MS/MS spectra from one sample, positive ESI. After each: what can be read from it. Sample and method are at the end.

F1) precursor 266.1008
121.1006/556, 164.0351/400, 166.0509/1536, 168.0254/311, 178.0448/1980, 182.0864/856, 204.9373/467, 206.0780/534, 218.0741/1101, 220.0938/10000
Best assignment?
Mass differences fit CH2O2 to 220.0938. By mass alone: 121.1006 C9H13+. No confident formula. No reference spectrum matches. RT = 189 s

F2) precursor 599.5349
102.0648/1412, 111.0684/1627, 117.0911/2773 <C6H13O2+>, 124.0819/1261, 131.0676/920, 133.0851/10000, 135.0999/1097 <C6H15O3+>, 155.0983/1488, 159.0985/1034, 160.0488/933, 177.1104/9131, 203.1263/833 <C10H19O4+>, 216.9899/833, 221.1439/1085, 232.1254/1273, 243.1197/1097, 258.1088/870, 287.1479/984, 328.1523/1538, 359.1831/883, 402.1902/845, 403.1991/1072, 450.7336/1412, 459.2904/845, 471.7535/1261, 505.2442/895, 510.9929/833, 513.2648/1110, 515.2794/1097, 520.8180/858, 523.3088/920, 526.2804/833, 582.3379/883
Best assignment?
Best ion formula, uncertain: C35H71N2O5+. Confidence 0.58. RT = 275 s

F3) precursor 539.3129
104.1073/2854 <C5H14NO+>, 146.9789/831, 240.0963/622, 254.9879/324, 337.2734/1026, 439.2133/357, 455.1873/311, 473.1902/751, 483.2467/10000 <C20H40N2O9P+ (C4H8 lost)>, 484.2539/894, 502.2549/379, 502.3262/1228, 509.7721/612, 539.3098/1228 <C24H48N2O9P+ (precursor)>
Which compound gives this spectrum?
Best ion formula, uncertain: C24H48N2O9P+. This ion alone may not settle the call. Confidence 0.50. RT = 350 s

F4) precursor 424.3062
119.0840/731 <C9H11+>, 122.0246/1096 <C6H4NO2+>, 123.0764/1299, 124.0394/6333 <C6H6NO2+>, 195.1271/649, 207.1348/1069, 218.9155/825, 225.1236/609, 258.9269/1110, 283.8470/893, 313.2027/1002 <C17H29O5+ (C7H13N lost)>, 317.2483/1083 <C21H33O2+ (C3H9NO3 lost)>, 321.1158/1354, 323.2242/636, 355.1369/1407, 392.1050/893, 397.2327/609, 424.3026/10000 <C24H42NO5+ (precursor)>
What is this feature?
Best ion formula, uncertain: C24H42NO5+. This scan alone may not settle the call. Confidence 0.71. RT = 354 s

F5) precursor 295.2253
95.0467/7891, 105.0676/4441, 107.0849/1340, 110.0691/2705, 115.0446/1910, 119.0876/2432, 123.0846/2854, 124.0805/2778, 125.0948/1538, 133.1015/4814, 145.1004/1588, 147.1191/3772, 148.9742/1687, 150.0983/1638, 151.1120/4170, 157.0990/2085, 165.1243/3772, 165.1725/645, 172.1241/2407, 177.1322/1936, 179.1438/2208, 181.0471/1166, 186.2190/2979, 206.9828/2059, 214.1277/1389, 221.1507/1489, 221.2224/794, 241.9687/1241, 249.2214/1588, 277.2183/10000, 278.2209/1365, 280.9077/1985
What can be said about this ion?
Composition C18H31O3+; not identified further. Much of the strong signal is not assigned to this ion. RT = 382 s

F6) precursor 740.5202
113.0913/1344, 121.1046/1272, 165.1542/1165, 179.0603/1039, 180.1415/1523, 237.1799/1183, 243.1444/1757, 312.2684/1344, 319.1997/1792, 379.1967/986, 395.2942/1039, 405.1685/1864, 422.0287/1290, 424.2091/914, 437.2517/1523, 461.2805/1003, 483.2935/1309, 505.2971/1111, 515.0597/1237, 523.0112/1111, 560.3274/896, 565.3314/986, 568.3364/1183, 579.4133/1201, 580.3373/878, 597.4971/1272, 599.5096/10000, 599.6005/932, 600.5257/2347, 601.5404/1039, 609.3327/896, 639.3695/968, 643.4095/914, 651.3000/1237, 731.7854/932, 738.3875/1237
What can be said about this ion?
Best ion formula, uncertain: C41H75NO8P+. RT = 406 s

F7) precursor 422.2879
109.1000/1117 <C8H13+>, 121.1038/625, 134.0636/789, 147.0741/933, 147.1148/2131, 153.0798/738, 163.1109/840 <C11H15O+>, 181.1139/901, 185.9788/328, 191.1233/840, 206.1514/338, 208.1391/799, 209.1159/1906 <C12H17O3+>, 250.1425/10000 <C14H20NO3+ (C10H20O2 lost)>, 254.9679/625, 255.2190/410, 287.1992/615 <C19H27O2+ (C5H13NO3 lost)>, 298.0167/512, 310.1672/2367, 326.1577/492, 341.1479/809, 341.1853/984, 342.1965/942, 359.1953/891, 361.1854/492, 363.1638/399, 365.0981/646, 377.2016/410, 408.2643/574, 422.2940/1670 <C24H40NO5+ (precursor)>
What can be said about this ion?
Best ion formula, uncertain: C24H40NO5+. This scan alone may not settle the call. Confidence 0.82. RT = 419 s

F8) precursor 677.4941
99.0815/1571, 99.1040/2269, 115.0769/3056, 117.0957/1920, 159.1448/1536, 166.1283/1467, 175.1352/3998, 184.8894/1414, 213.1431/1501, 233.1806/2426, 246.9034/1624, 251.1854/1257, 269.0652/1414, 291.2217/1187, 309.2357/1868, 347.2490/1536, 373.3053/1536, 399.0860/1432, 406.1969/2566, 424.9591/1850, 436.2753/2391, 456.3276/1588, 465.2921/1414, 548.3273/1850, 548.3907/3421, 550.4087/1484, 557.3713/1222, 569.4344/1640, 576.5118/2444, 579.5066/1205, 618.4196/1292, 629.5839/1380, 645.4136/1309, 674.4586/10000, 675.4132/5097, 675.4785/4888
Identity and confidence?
Mass differences fit C3H9N to 618.4196. By mass alone: 99.0815 C6H11O+. No confident formula. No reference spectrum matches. RT = 495 s

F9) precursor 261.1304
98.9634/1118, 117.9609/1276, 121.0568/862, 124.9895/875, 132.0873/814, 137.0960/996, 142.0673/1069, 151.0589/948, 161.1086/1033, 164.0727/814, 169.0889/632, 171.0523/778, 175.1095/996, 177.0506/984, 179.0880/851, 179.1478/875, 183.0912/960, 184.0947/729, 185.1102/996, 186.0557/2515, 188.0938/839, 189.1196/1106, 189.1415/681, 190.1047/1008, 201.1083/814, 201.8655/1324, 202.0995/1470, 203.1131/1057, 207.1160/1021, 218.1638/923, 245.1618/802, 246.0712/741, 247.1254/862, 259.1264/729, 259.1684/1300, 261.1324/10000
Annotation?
Mass differences fit C2H4O2 to 201.1083, C5H7NO3 to 132.0873. No confident formula. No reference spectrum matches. RT = 546 s

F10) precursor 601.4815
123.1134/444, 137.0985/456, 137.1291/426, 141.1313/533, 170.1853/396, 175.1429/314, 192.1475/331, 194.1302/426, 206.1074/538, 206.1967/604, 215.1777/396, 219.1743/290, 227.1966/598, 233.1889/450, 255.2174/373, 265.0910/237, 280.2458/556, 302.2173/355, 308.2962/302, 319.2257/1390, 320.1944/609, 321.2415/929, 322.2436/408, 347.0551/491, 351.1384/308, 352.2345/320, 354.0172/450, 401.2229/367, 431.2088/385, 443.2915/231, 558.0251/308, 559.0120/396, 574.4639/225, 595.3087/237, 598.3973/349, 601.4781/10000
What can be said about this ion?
Best ion formula, uncertain: C38H65O5+. RT = 552 s

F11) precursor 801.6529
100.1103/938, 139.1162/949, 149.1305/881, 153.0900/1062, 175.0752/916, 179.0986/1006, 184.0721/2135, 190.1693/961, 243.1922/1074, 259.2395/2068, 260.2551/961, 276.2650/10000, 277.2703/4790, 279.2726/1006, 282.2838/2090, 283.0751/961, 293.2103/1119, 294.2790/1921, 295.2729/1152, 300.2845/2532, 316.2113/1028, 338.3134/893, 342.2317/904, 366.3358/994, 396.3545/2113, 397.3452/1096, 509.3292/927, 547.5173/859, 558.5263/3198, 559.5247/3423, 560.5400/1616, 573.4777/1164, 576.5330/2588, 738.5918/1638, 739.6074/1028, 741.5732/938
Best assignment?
Best ion formula, uncertain: C45H89N2O9+. RT = 559 s

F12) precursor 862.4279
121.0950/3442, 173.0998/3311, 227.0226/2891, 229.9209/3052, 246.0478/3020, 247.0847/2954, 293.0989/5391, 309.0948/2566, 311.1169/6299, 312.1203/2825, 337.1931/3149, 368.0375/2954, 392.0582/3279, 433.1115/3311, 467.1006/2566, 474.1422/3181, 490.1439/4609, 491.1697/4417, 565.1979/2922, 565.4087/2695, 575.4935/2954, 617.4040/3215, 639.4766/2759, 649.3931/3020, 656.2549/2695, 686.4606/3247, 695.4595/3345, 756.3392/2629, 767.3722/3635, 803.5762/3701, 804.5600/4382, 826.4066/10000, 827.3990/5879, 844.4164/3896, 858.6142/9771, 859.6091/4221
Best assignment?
Mass differences fit H2O to 844.4164, 2 H2O to 826.4066. No confident formula. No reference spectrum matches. RT = 581 s

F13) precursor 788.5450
111.1095/881, 116.0499/931 <C8H6N+>, 116.0696/3108 <C5H10NO2+>, 124.0814/861, 125.0734/1093, 125.0882/1538, 135.1355/1104, 139.1055/648, 163.1445/901, 184.0705/5293, 198.0369/749, 233.0831/678, 237.9395/688 <C4HNO9P+>, 239.2363/1144 <C16H31O+>, 245.2237/769, 263.2350/759 <C18H31O+>, 321.2754/709 <C21H37O2+>, 355.3230/668, 359.1180/729, 575.5056/10000, 576.5010/5254, 576.5498/668, 577.5051/749, 664.4495/607 <C34H67NO9P+ (C8H12O lost)>, 707.0303/1073, 714.4841/577, 720.6370/1063, 729.4102/658, 783.7734/607, 784.5071/982, 785.0959/901, 785.4023/668, 785.4891/2095, 785.5860/1154, 786.5467/668, 787.0110/668
What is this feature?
Probably PS 36:2, C42H78NO10P, as [M+H]+. Confidence 0.75. RT = 629 s

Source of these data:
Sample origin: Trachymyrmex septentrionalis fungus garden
Acquired on: maXis
Material: fungus garden
Extract: DCM:MeOH 2:1
Method: C18 UHPLC, maXis Q-TOF ESI
Dataset: 20180213 NSF FGA metadata MassIVE
